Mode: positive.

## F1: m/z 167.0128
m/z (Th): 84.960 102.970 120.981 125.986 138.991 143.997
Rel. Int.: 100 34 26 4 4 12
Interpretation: Reads as inorganic or metal-containing ion. Retention time: 462 s.

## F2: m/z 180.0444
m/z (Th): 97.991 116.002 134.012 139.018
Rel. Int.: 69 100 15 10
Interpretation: Reads as calcium adduct ion (CaC6H10N3O+). Retention time: 453 s.

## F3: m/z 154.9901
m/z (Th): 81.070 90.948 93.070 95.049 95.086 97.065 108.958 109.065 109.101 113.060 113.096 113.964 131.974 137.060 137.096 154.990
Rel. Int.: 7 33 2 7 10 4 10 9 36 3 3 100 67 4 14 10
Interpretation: Reads as iron adduct ion (FeC4H7N2O+). Retention time: 450 s.

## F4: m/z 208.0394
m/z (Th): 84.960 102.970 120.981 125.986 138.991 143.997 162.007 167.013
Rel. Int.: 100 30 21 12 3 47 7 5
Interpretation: Reads as calcium adduct ion (CaC7H10N3O2+). Retention time: 450 s.

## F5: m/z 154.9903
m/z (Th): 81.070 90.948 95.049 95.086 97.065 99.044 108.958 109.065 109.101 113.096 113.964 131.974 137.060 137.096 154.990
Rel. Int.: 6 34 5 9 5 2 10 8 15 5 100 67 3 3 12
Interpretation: Reads as iron adduct ion (FeC4H7N2O+). Retention time: 471 s.

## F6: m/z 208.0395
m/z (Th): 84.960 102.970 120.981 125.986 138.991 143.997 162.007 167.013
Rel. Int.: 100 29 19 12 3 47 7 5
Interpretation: Reads as calcium adduct ion (CaC7H10N3O2+). Retention time: 472 s.

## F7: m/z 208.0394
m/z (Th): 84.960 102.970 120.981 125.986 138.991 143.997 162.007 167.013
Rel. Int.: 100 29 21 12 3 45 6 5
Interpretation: Reads as calcium adduct ion (CaC7H10N3O2+). Retention time: 467 s.

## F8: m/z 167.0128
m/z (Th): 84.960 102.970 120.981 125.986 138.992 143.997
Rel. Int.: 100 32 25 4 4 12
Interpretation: Reads as inorganic or metal-containing ion. Retention time: 456 s.

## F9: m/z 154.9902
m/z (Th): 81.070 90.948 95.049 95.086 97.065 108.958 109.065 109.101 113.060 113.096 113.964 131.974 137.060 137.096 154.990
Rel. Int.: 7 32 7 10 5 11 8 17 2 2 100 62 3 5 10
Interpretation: Reads as iron adduct ion (FeC4H7N2O+). Retention time: 466 s.

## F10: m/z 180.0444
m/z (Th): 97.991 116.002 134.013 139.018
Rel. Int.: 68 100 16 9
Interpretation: Reads as calcium adduct ion (CaC6H10N3O+). Retention time: 459 s.

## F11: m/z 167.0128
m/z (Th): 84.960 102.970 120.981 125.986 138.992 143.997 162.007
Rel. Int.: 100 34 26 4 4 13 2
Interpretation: Reads as inorganic or metal-containing ion. Retention time: 451 s.

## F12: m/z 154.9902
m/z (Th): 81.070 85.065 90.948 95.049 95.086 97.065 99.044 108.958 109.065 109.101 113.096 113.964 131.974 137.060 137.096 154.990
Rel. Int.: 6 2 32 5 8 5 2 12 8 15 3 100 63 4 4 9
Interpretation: Reads as iron adduct ion (FeC4H7N2O+). Retention time: 461 s.

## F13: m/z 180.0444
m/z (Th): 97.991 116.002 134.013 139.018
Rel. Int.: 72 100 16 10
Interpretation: Reads as calcium adduct ion (CaC6H10N3O+). Retention time: 464 s.

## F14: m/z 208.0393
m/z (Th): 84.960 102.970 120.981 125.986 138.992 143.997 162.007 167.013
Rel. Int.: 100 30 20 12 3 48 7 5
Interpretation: Reads as calcium adduct ion (CaC7H10N3O2+). Retention time: 456 s.

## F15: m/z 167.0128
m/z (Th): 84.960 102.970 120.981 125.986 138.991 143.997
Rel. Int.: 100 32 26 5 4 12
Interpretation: Reads as inorganic or metal-containing ion. Retention time: 473 s.

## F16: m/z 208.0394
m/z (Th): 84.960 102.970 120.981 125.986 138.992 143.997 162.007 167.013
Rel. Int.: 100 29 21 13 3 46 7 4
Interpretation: Reads as calcium adduct ion (CaC7H10N3O2+). Retention time: 461 s.

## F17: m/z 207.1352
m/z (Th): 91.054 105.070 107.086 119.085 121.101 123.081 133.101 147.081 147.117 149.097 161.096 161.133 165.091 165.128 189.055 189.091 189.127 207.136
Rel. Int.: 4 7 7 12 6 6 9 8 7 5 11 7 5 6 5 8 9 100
label: [C7H7+] [C8H9+] [C8H11+] [C9H11+] [C9H13+] [C8H11O+] [C10H13+] - [C11H15+] - - - - [C11H17O+] - - - [C11H20NaO2+ (precursor)]
Interpretation: Likely formula C11H20O2 ([M+Na]+, ion C11H20NaO2+). Another ion of the same compound would help confirm this. Retention time: 454 s.

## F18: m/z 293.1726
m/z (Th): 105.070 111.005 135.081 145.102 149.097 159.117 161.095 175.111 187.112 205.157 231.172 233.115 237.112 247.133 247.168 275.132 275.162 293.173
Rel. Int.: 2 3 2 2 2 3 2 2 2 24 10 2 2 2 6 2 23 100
label: [C8H9+] [C3H4NaO3+] [C9H11O+] [C11H13+] [C10H13O+] [C12H15+] [C9H14NaO+] [C12H15O+] [C13H15O+] [C12H22NaO+] [C14H24NaO+] [C12H18NaO3+] - - - - [C15H24NaO3+] [C15H26NaO4+ (precursor)]
Interpretation: Likely formula C15H26O4 ([M+Na]+, ion C15H26NaO4+). Retention time: 460 s.

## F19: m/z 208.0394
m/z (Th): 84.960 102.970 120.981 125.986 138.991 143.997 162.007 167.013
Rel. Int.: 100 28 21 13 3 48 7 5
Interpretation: Reads as calcium adduct ion (CaC7H10N3O2+). Retention time: 478 s.

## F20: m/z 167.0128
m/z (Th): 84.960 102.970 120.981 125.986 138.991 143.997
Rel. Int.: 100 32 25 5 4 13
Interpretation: Reads as inorganic or metal-containing ion. Retention time: 479 s.

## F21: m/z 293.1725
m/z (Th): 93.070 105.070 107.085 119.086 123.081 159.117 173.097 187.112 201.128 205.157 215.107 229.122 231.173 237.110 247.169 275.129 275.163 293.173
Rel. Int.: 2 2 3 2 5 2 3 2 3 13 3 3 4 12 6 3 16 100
label: [C7H9+] [C8H9+] [C8H11+] [C9H11+] [C8H11O+] [C12H15+] [C12H13O+] [C13H15O+] [C14H17O+] [C12H22NaO+] - - [C14H24NaO+] [C11H18NaO4+] - - [C15H24NaO3+] [C15H26NaO4+ (precursor)]
Interpretation: Likely formula C15H26O4 ([M+Na]+, ion C15H26NaO4+). Retention time: 465 s.

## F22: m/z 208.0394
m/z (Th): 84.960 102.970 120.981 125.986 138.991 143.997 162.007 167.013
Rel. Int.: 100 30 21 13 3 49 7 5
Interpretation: Reads as calcium adduct ion (CaC7H10N3O2+). Retention time: 445 s.

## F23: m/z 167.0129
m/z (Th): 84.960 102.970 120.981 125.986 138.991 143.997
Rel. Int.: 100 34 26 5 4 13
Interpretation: Reads as inorganic or metal-containing ion. Retention time: 446 s.

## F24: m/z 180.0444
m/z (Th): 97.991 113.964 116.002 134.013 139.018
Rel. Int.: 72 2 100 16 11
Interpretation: Reads as calcium adduct ion (CaC6H10N3O+). Retention time: 469 s.

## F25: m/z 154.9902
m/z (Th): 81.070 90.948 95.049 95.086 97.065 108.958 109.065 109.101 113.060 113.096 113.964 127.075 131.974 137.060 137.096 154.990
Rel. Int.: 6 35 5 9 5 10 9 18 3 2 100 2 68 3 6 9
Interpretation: Reads as iron adduct ion (FeC4H7N2O+). Retention time: 455 s.

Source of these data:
Source given for the study: environmental samples
Mass spectrometer: Q Exactive
Material: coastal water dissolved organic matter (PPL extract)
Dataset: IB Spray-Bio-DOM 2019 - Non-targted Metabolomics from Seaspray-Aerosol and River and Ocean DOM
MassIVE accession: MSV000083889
